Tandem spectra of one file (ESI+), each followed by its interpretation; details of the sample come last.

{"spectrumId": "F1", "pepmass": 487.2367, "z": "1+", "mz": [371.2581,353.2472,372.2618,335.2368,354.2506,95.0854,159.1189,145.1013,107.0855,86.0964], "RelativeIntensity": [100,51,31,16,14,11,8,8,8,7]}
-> Ion formula probably C24H39O8S+. This scan alone may not settle the call. Much of the strong signal is not assigned to this ion. RT 3.7 min.

{"spectrumId": "F2", "pepmass": 303.1663, "z": "1+", "mz": [180.1020,124.0759,181.1055,137.0599,244.0944,164.0708,287.2047,107.0491,243.0917,239.1797], "RelativeIntensity": [100,22,12,7,4,4,4,4,4,3], "annotation": ["C10H14NO2+","C7H10NO+","","C8H9O2+","C9H14N3O5+ loss of C3H9N","C9H10NO2+","","C7H7O+","",""]}
-> Ion formula probably C12H23N4O5+. Possibly formed in the source. Confidence 0.52. RT 3.7 min.

{"spectrumId": "F3", "pepmass": 442.3291, "z": "1+", "mz": [59.0496,353.2471,371.2578,427.1523,117.0910,243.2105,354.2503,372.2614,428.1570,335.2367], "RelativeIntensity": [100,72,69,48,46,44,24,23,19,18], "annotation": ["C3H7O+","","","","C6H13O2+","C18H27+","","","",""]}
-> Ion formula probably C23H44N3O5+. The call may need more than this one scan. Confidence 0.53. RT 3.7 min.

{"spectrumId": "F4", "pepmass": 274.2006, "z": "1+", "mz": [147.1170,95.0855,105.0711,133.1014,119.0856,81.0708,159.1170,229.1592,107.0856,109.1011], "RelativeIntensity": [100,99,98,97,95,79,72,70,66,64], "annotation": ["C11H15+","C7H11+","","C10H13+","C9H11+","C6H9+","C12H15+","","C8H11+","C8H13+"]}
-> Ion formula probably C14H28NO4+. Confidence 0.78. RT 3.6 min.

{"spectrumId": "F5", "pepmass": 411.1913, "z": "1+", "mz": [166.0887,287.1382,305.1481,107.0492,244.1203,286.1358,304.1409,245.1277,148.0758,123.0456], "RelativeIntensity": [100,75,55,48,35,35,29,27,26,23], "annotation": ["","C16H19N2O3+","C16H21N2O4+","C7H7O+","C14H16N2O2+•","C21H18O+•","C16H20N2O4+•","C14H17N2O2+","C9H10NO+",""]}
-> Ion formula probably C23H27N2O5+. Confidence 0.59. RT 3.8 min.

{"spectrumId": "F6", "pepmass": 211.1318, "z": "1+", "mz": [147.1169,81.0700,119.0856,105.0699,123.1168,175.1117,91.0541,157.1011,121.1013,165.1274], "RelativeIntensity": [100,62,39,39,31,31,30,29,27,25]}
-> Losses from the precursor: 2 H2O to 175.1117, CH2O2 to 165.1274, 3 H2O to 157.1011, CH2O2 + H2O to 147.1169. Small ions: 147.1169 C11H15+, 123.1168 C9H15+, 121.1013 C9H13+, 119.0856 C9H11+, 105.0699 C8H9+, 91.0541 C7H7+, 81.0700 C6H9+. Possible markers: 91.0541 (benzyl or tropylium). RT 3.6 min.

{"spectrumId": "F7", "pepmass": 265.1800, "z": "1+", "mz": [265.1793,205.1589,105.0336,224.1245,206.1620,107.0855,81.0700,95.0855,93.0699,71.0858], "RelativeIntensity": [100,84,65,29,13,11,10,8,8,8], "annotation": ["precursor","C14H21O+ loss of C2H4O2","C7H5O+","","","C8H11+","C6H9+","C7H11+","C7H9+","C5H11+"]}
-> Ion C16H25O3+, likely [M+H]+ of C16H24O3; structure open. Confidence 0.85. RT 3.7 min.

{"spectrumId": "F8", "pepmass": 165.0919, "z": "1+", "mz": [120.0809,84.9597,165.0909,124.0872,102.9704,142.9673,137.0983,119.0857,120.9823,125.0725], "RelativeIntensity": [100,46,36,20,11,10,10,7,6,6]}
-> Small ions: 119.0857 C9H11+. RT 3.6 min.

{"spectrumId": "F9", "pepmass": 384.2403, "z": "1+", "mz": [165.0910,126.0220,149.0962,261.1478,285.1842,303.1950,215.1427,233.1573,191.0703,243.1378], "RelativeIntensity": [100,69,48,37,27,24,23,20,20,18], "annotation": ["C10H13O2+","","C10H13O+","","C19H25O2+ loss of CH9NO4","C19H27O3+ loss of CH7NO3","","","C11H11O3+",""]}
-> [M+NH4]+ of C20H30O6, probably CC1CCC2(C)C(CC(O)C(O)C23CO3)C1(C)CCC1=CC(O)OC1=O. This scan alone may not settle the call. Confidence 0.71. RT 3.6 min.
Possible structures for C20H30O6 [M+NH4]+ (probability): CC1CCC2(C)C(CC(O)C(O)C23CO3)C1(C)CCC1=CC(O)OC1=O: 71% | something else: 29%

{"spectrumId": "F10", "pepmass": 349.2003, "z": "1+", "mz": [285.1845,331.1940,303.1955,331.2320,313.2204,285.1223,147.1169,81.0700,159.1168,95.0855], "RelativeIntensity": [100,51,50,47,45,43,42,34,34,32], "annotation": ["C19H25O2+ loss of CH2O2 + H2O","","C19H27O3+ loss of CH2O2","","","","C11H15+","C6H9+","C12H15+","C7H11+"]}
-> Ion C20H29O5+, likely [M+H]+ of C20H28O5; structure open. Confidence 0.82. RT 3.6 min.

{"spectrumId": "F11", "pepmass": 613.2812, "z": "1+", "mz": [462.2676,337.2521,126.0221,480.2783,463.2710,319.2416,209.1325,498.2893,227.1431,481.2806], "RelativeIntensity": [100,54,54,47,33,25,20,18,18,17], "annotation": ["C22H40NO9+","","C2H8NO3S+","","","","","C23H48NO6S2+","C16H19O+",""]}
-> Tentatively 3-Sulfocholyltaurine, CC(CCC(=O)NCCS(=O)(=O)O)C1CCC2C3C(O)CC4CC(OS(=O)(=O)O)CCC4(C)C3CC(O)C12C or a related isomer (C26H45NO10S2, [M+NH4]+). Confidence 0.52. RT 3.8 min.
Possible structures for C26H45NO10S2 [M+NH4]+ (probability): 3-Sulfocholyltaurine, CC(CCC(=O)NCCS(=O)(=O)O)C1CCC2C3C(O)CC4CC(OS(=O)(=O)O)CCC4(C)C3CC(O)C12C: 28% | CC(CCC(=O)NCCS(=O)(=O)O)C1CCC2C3C(OS(=O)(=O)O)CC4CC(O)CCC4(C)C3CC(O)C12C: 14% | CC(CCC(=O)NCCS(=O)(=O)O)C1CCC2C3C(O)CC4CC(O)CCC4(C)C3CC(OS(=O)(=O)O)C12C (in silico): 3% | something else: 55%

{"spectrumId": "F12", "pepmass": 171.1492, "z": "1+", "mz": [171.1491,89.0710,72.0446,150.0143,83.0856,148.9773,122.0195,55.0551,130.9684,126.0930], "RelativeIntensity": [100,87,59,22,17,17,12,9,6,6], "annotation": ["precursor","C3H9N2O+ loss of C6H10","C3H6NO+ loss of C6H13N","","C6H11+ loss of C3H8N2O","","","C4H7+","",""]}
-> [M+H]+ of C9H18N2O; best candidate, uncertain: 3-Cyclohexyl-1,1-dimethylurea, CN(C)C(=O)NC1CCCCC1. Confidence 0.62. RT 3.7 min.
Possible structures for C9H18N2O [M+H]+ (probability): 3-Cyclohexyl-1,1-dimethylurea, CN(C)C(=O)NC1CCCCC1: 62% | something else: 38%

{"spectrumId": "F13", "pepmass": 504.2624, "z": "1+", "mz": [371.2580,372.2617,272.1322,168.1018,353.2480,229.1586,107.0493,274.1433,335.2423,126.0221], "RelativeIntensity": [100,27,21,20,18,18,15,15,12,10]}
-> Ion formula C24H42NO8S+; adduct and structure open. RT 3.6 min.

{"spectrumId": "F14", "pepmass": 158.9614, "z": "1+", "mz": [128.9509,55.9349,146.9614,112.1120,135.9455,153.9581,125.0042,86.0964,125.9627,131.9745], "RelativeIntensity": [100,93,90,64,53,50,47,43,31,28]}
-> Likely iron adduct ion: FeC3H5NO3+. Confidence 0.97. RT 3.8 min.

{"spectrumId": "F15", "pepmass": 589.3019, "z": "1+", "mz": [464.2183,465.2240,466.2324,299.1381,348.2066,346.1911,589.3015,406.2119,333.1827,421.2359], "RelativeIntensity": [100,73,67,53,44,41,33,27,22,16], "annotation": ["C26H30N3O5+","C26H31N3O5+•","C26H32N3O5+","C17H19N2O3+","C22H26N3O+","C22H24N3O+","precursor","C24H28N3O3+","C18H25N2O4+",""]}
-> Ion C33H41N4O6+, likely [M+H]+ of C33H40N4O6; structure open. Class: Tetrapyrroles and derivatives. Confidence 0.86. RT 3.8 min.
Possible structures for C33H40N4O6 [M+H]+ (probability): CC=C1C(=CC2=NC(=Cc3[nH]c(CC4NC(=O)C(CC)=C4C)c(C)c3CCC(=O)O)C(CCC(=O)O)=C2C)NC(=O)C1C (in silico): 13% | something else: 87%

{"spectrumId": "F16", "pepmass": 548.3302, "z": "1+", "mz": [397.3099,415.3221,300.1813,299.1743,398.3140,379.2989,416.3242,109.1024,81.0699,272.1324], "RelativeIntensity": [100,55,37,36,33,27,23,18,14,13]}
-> Small ions: 81.0699 C6H9+. RT 3.8 min.

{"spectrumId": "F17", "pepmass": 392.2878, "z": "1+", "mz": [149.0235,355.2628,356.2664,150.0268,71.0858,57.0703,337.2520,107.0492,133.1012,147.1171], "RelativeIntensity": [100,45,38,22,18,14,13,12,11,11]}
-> Ion formula C24H39O4+; adduct and structure open. The selected precursor is its M+1 isotope peak. Confidence 0.97. RT 3.7 min.

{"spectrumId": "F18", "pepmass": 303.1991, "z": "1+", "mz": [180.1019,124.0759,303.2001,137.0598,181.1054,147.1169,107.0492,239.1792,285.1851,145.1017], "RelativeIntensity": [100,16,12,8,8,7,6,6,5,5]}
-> Unassigned. RT 3.5 min.

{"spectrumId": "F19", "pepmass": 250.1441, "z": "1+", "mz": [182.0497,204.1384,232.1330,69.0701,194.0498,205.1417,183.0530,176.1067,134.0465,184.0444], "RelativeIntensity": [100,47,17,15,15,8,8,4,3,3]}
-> Ion formula C14H20NO3+; adduct and structure open. RT 3.7 min.

{"spectrumId": "F20", "pepmass": 382.1542, "z": "1+", "mz": [250.1117,182.0497,382.1545,194.0497,251.1142,301.1802,347.1859,283.1696,273.1843,319.1898], "RelativeIntensity": [100,63,39,31,14,12,11,10,10,8], "annotation": ["C11H16N5S+","C6H8N5S+","precursor","C7H8N5S+","","","","","",""]}
-> [M+H]+ of C16H23N5O4S, probably CSc1nc(NCC=C(C)C)c2ncn(C3OC(CO)C(O)C3O)c2n1. Confidence 0.71. RT 3.8 min.
Possible structures for C16H23N5O4S [M+H]+ (probability): CSc1nc(NCC=C(C)C)c2ncn(C3OC(CO)C(O)C3O)c2n1: 71% | something else: 29%

{"spectrumId": "F21", "pepmass": 398.1633, "z": "1+", "mz": [273.1486,255.1376,274.1515,272.1276,135.0441,166.0863,199.0757,258.1118,107.0492,171.0805], "RelativeIntensity": [100,23,21,16,12,11,11,9,7,7], "annotation": ["C17H21O3+","C17H19O2+","","C16H18NO3+","C8H7O2+","C9H12NO2+","C13H11O2+","C15H16NO3+","C7H7O+","C12H11O+"]}
-> Ion C19H28NO6S+, likely [M+H]+ of C19H27NO6S; structure open. Confidence 0.90. RT 3.6 min.

{"spectrumId": "F22", "pepmass": 289.2159, "z": "1+", "mz": [189.1276,147.1169,166.0863,201.1278,289.2152,207.1382,245.1574,271.2050,123.0443,95.0856], "RelativeIntensity": [100,52,52,50,48,45,40,36,36,35], "annotation": ["C13H17O+","C11H15+","","C14H17O+ loss of C5H12O","precursor","C13H19O2+ loss of C6H10","","C19H27O+ loss of H2O","C7H7O2+","C7H11+"]}
-> Ion formula C19H29O2+; adduct and structure open. This scan alone may not settle the call. Confidence 0.97. RT 3.8 min.

{"spectrumId": "F23", "pepmass": 295.2256, "z": "1+", "mz": [277.2158,125.0962,71.0858,99.0815,97.1012,81.0700,67.0545,95.0855,93.0699,151.1139], "RelativeIntensity": [100,79,76,73,71,71,70,69,60,59], "annotation": ["C18H29O2+ loss of H2O","C8H13O+","C5H11+","C6H11O+","C7H13+","C6H9+","C5H7+","C7H11+","C7H9+",""]}
-> Ion C18H31O3+, likely [M+H]+ of C18H30O3; structure open. Confidence 0.95. RT 3.8 min.

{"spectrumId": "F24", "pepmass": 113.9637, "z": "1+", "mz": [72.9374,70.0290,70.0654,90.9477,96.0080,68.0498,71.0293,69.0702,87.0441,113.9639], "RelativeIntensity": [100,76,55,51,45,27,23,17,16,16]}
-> Likely iron adduct ion: FeC2H4NO+. Confidence 0.97. RT 3.7 min.

{"spectrumId": "F25", "pepmass": 413.3062, "z": "1+", "mz": [288.1224,95.0855,395.2946,290.1020,141.0912,253.1946,211.1481,81.0700,289.1254,271.2050], "RelativeIntensity": [100,76,45,44,43,34,24,24,23,22], "annotation": ["","C7H11+","C27H39O2+ loss of H2O","","C8H13O2+","C19H25+","C16H19+","C6H9+","","C19H27O+"]}
-> Ion formula C27H41O3+; adduct and structure open. Class: Steroids and steroid derivatives. Confidence 1.00. RT 3.6 min.

{"spectrumId": "F26", "pepmass": 246.2425, "z": "1+", "mz": [246.2425,124.0871,88.0757,106.0863,228.2321,70.0654,102.0914,57.0703,203.0833,229.2392], "RelativeIntensity": [100,12,7,6,6,3,2,2,1,1], "annotation": ["precursor","","","","C14H30NO+ loss of H2O","","","C4H9+","",""]}
-> Ion formula C14H32NO2+; adduct and structure open. Class: Fatty Acyls. Confidence 1.00. RT 3.7 min.

{"spectrumId": "F27", "pepmass": 307.2001, "z": "1+", "mz": [182.1177,122.0965,247.1800,183.1211,164.1070,307.2005,126.0914,83.0856,248.1836,123.0998], "RelativeIntensity": [100,35,17,12,11,8,8,5,3,3], "annotation": ["C10H16NO2+","C8H12N+","C15H23N2O+ loss of C2H4O2","","C10H14NO+","precursor","C7H12NO+","C6H11+","",""]}
-> Ion formula probably C17H27N2O3+. Confidence 0.51. RT 3.6 min.

{"spectrumId": "F28", "pepmass": 229.1432, "z": "1+", "mz": [147.1169,229.1431,165.1275,81.0700,175.1118,123.1168,157.1011,105.0699,148.1203,119.0857], "RelativeIntensity": [100,97,47,24,21,21,18,17,17,15], "annotation": ["C11H15+ loss of CH6O4","precursor","C11H17O+ loss of CH2O2 + H2O","C6H9+","C12H15O+ loss of 3 H2O","C9H15+","C12H13+ loss of H8O4","C8H9+","","C9H11+"]}
-> Likely the lipid FA 12:2;O2 (C12H20O4, [M+H]+). Confidence 0.77. RT 3.6 min.

{"spectrumId": "F29", "pepmass": 385.2002, "z": "1+", "mz": [349.1794,171.0804,191.1068,331.1679,350.1826,145.1014,209.1203,197.0965,163.1117,247.1114], "RelativeIntensity": [100,90,77,47,31,27,27,23,23,20], "annotation": ["C23H25O3+ loss of 2 H2O","C12H11O+","C12H15O2+","C23H23O2+ loss of 3 H2O","","C11H13+","","C14H13O+","C11H15O+",""]}
-> Ion formula probably C23H29O5+. Confidence 0.90. RT 3.7 min.

{"spectrumId": "F30", "pepmass": 422.3116, "z": "1+", "mz": [369.2416,277.2155,81.0700,351.2317,173.1175,189.1124,371.2586,195.1381,125.0977,123.1170], "RelativeIntensity": [100,82,80,62,59,59,59,52,47,45], "annotation": ["","C18H29O2+","C6H9+","","C9H17O3+","C9H17O4+","","C12H19O2+","","C9H15+"]}
-> Ion formula C21H44NO7+; adduct and structure open. Class: Fatty Acyls. Confidence 0.97. RT 3.8 min.

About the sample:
Source: Mus musculus
Mass spectrometer: Q-Exactive
Preparation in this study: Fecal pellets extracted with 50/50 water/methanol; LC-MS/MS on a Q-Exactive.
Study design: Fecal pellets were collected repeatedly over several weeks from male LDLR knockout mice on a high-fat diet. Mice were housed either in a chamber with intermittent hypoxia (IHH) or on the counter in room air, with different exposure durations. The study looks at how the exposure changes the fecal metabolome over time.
Time: collection 16
Setting: In chamber
Dose: 8 weeks
Genotype: LDLR knockout
Treatment: intermittent hypoxia (IHH)
Material: feces
Cage: 2
Extract: 50/50 water/methanol
Latitude and longitude as deposited: 32.84 N, 117.26 W
Medium: high-fat diet
Title: Mouse Fecal Metabolites
